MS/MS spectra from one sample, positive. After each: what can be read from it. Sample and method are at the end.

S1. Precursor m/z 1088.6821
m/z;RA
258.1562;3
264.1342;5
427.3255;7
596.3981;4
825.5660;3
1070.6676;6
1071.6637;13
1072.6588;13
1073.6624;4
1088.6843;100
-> Neutral losses: NH3 to 1071.6637, H2O to 1070.6676. No confident formula. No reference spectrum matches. tR 338 s.

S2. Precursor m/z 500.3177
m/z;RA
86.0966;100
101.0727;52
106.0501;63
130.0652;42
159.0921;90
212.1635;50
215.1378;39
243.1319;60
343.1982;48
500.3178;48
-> Fragments with one fitting formula: 101.0727 C4H9N2O+, 86.0966 C5H12N+. No confident formula. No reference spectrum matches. tR 348 s.

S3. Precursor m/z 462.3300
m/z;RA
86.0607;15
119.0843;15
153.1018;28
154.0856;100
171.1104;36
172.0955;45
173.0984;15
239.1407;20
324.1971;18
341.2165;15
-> Fragments with one fitting formula: 86.0607 C4H8NO+. No confident formula. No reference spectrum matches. tR 354 s.

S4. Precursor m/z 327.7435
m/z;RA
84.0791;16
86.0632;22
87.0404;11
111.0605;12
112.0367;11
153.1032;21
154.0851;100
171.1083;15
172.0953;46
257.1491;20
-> Fragments with one fitting formula: 84.0791 C5H10N+. No confident formula. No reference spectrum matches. tR 356 s.

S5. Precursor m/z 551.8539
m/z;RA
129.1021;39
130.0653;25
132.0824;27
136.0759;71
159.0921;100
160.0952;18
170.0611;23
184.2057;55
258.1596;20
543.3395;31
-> No confident formula. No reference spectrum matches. tR 358 s.

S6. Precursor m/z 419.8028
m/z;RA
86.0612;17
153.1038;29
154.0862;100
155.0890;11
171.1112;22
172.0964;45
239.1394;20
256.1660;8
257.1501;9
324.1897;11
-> Fragments with one fitting formula: 86.0612 C4H8NO+. No confident formula. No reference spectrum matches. tR 358 s.

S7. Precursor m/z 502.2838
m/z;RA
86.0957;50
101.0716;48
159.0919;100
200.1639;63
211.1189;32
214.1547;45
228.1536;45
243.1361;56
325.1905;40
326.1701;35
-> Fragments with one fitting formula: 101.0716 C4H9N2O+, 86.0957 C5H12N+. No confident formula. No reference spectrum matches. tR 367 s.

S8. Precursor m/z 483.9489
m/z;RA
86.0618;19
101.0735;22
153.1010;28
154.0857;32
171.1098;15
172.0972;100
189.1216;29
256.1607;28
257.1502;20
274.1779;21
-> Fragments with one fitting formula: 86.0618 C4H8NO+. No confident formula. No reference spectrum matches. tR 372 s.

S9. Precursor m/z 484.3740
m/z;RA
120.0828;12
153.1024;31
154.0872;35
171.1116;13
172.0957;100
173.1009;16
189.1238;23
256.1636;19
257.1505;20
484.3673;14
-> No confident formula. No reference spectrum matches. tR 373 s.

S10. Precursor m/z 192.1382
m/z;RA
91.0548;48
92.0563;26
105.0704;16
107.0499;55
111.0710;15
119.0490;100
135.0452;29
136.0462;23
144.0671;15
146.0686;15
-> Composition C12H18NO+; not identified further. Much of the strong signal is not assigned to this ion. tR 385 s.

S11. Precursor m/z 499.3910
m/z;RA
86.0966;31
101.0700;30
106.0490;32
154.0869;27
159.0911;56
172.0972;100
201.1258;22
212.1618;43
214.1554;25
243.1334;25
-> Fragments with one fitting formula: 106.0490 C3H8NO3+, 101.0700 C4H9N2O+, 86.0966 C5H12N+. No confident formula. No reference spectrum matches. tR 392 s.

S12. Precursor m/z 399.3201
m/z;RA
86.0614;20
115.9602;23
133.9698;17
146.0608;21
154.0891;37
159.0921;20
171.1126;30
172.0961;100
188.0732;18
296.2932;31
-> Fragments with one fitting formula: 86.0614 C4H8NO+. No confident formula. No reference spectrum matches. tR 393 s.

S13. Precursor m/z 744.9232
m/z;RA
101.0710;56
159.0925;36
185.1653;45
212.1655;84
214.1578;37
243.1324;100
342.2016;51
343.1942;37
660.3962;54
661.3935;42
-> Fragments with one fitting formula: 101.0710 C4H9N2O+. No confident formula. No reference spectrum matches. tR 398 s.

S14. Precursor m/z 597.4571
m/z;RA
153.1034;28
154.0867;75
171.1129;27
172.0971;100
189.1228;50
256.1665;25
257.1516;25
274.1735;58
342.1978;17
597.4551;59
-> No confident formula. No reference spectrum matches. tR 399 s.

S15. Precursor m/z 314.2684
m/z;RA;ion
86.0601;100;C4H8NO+
87.0443;29;C4H7O2+
95.0876;14;
98.9917;13;
104.0701;31;C4H10NO2+
130.0629;17;
137.1372;15;
155.0852;20;
157.0619;12;
213.1236;12;
-> Tentatively GABA-C14:0, CCCCCCCCCCCCCC(=O)NCCCC(=O)O or a related isomer (C18H35NO3, [M+H]+). Estimated probability 0.58. tR 414 s.
Ranked candidates for C18H35NO3 [M+H]+: GABA-C14:0, CCCCCCCCCCCCCC(=O)NCCCC(=O)O: 0.25; something else: 0.75

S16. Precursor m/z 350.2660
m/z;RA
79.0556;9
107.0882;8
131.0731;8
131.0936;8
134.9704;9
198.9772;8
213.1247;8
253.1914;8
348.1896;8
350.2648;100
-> Composition C19H37NNaO3+; not identified further. This ion alone may not settle the call. tR 433 s.

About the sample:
Source given for the study: environmental samples
Mass spectrometer: maXis
Preparation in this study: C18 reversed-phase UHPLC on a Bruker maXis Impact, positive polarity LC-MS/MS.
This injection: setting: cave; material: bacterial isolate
Data set: Cave Bacteria Metabolic Profiling
